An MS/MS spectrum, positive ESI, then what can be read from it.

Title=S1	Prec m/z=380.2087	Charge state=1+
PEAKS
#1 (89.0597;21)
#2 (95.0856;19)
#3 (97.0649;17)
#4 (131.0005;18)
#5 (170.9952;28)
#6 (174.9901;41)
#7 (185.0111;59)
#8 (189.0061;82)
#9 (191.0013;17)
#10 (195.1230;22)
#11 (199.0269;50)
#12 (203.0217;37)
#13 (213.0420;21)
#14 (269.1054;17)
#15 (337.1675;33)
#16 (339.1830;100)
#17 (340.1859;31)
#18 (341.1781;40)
Likely metal adduct ion. RT = 7.1 min
